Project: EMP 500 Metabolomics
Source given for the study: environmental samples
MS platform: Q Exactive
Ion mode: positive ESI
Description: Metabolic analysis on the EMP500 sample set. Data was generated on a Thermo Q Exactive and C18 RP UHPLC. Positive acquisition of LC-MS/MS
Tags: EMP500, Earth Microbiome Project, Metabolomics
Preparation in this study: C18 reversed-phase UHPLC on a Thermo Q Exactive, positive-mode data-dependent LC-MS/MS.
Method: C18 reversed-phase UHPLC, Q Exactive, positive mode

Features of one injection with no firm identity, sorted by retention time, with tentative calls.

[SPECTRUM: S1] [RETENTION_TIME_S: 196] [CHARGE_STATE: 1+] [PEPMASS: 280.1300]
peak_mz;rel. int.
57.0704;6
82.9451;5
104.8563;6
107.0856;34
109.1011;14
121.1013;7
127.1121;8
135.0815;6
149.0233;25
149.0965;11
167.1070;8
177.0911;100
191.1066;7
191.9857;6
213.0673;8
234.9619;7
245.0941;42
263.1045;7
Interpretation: Mass differences fit H2O + NH3 to 245.0941. Fragments with one fitting formula: 149.0965 C10H13O+, 127.1121 C8H15O+, 121.1013 C9H13+, 109.1011 C8H13+, 107.0856 C8H11+, 57.0704 C4H9+. Candidate ion formulas, none certain: C11H23NO5P+ 0.46.

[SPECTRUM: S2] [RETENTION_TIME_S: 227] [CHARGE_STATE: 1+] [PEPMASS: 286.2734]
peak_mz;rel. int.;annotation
86.0601;7;C4H8NO+
100.0758;16;C5H10NO+ loss of C12H26O
222.8996;8;
240.9102;17;
268.2631;100;C17H34NO+ loss of H2O
269.2664;7;
286.2737;33;precursor
Interpretation: C17H36NO2+; most likely C17H35NO2 as [M+H]+. No structure assigned.

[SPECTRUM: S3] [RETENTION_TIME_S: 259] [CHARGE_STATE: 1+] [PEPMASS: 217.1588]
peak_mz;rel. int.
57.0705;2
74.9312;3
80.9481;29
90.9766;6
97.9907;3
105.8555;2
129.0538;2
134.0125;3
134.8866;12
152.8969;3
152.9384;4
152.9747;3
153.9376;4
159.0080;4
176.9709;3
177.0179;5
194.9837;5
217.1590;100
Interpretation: Best ion formula, uncertain: C15H21O+. This scan alone may not settle the call.

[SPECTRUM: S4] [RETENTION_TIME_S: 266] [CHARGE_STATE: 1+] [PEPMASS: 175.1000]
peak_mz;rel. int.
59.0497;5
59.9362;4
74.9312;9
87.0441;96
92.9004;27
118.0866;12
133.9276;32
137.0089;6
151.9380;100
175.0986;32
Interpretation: Unknown.

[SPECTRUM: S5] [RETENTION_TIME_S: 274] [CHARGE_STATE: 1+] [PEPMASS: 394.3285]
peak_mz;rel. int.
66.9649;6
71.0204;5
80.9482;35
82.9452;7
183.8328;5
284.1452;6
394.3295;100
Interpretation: The ion is C22H45NNaO3+. Another ion of the same compound would help confirm this.

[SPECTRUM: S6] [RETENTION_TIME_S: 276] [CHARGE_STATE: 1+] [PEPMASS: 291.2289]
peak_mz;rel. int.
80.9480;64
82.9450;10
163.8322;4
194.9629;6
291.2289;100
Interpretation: The ion is C17H32NaO2+. Another ion of the same compound would help confirm this.

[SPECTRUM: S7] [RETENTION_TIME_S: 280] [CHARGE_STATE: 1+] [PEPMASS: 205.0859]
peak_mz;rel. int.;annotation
57.0704;14;C4H9+ (*CCCC)
113.9638;24;
131.9745;13;
149.0235;100;C8H5O3+ (*C(=O)c1ccccc1C(=O)O)
150.0267;5;
Interpretation: Likely Monobutyl phthalate, CCCCOC(=O)c1ccccc1C(=O)O (C12H14O4, [M+H-H2O]+). Class: Benzene and substituted derivatives.
Structure candidates for C12H14O4 [M+H-H2O]+, most likely first: 0.74 Monobutyl phthalate, CCCCOC(=O)c1ccccc1C(=O)O; 0.26 something else

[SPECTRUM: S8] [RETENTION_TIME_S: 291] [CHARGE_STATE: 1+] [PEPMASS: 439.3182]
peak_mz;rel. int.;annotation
57.0341;6;C3H5O+
57.0704;23;C4H9+
71.0859;17;C5H11+
75.0443;51;C3H7O2+
80.9482;28;
85.1013;19;C6H13+
89.0598;6;
112.9998;100;CH6O4P+
133.0862;4;
Interpretation: Tentatively mLPA(O-18:0), CCCCCCCCCCCCCCCCCCOCC(O)COP(=O)(O)OC or a related isomer (C22H47O6P, [M+H]+). Class: Glycerophospholipids.
Structure candidates for C22H47O6P [M+H]+, most likely first: 0.67 mLPA(O-18:0), CCCCCCCCCCCCCCCCCCOCC(O)COP(=O)(O)OC; 0.33 something else

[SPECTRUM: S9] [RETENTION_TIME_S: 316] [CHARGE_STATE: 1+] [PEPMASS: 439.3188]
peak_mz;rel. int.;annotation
57.0704;24;C4H9+
71.0860;20;C5H11+
73.0288;6;C3H5O2+
75.0443;31;C3H7O2+
80.9479;29;
83.0856;5;C6H11+
85.1015;16;C6H13+
89.0600;14;
112.9999;100;CH6O4P+
133.0858;7;
Interpretation: Tentatively mLPA(O-18:0), CCCCCCCCCCCCCCCCCCOCC(O)COP(=O)(O)OC or a related isomer (C22H47O6P, [M+H]+). Class: Glycerophospholipids.
Structure candidates for C22H47O6P [M+H]+, most likely first: 0.66 mLPA(O-18:0), CCCCCCCCCCCCCCCCCCOCC(O)COP(=O)(O)OC; 0.34 something else

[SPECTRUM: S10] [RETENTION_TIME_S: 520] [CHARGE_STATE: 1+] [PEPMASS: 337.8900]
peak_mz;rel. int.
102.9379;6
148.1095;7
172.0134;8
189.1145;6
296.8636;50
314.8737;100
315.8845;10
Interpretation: Likely inorganic or metal-containing ion. This scan alone may not settle the call.

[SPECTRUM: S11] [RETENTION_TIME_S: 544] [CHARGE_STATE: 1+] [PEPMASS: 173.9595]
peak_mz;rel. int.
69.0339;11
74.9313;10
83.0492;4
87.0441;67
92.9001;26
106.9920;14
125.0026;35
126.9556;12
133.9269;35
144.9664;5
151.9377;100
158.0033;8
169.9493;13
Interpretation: Likely inorganic or metal-containing ion.
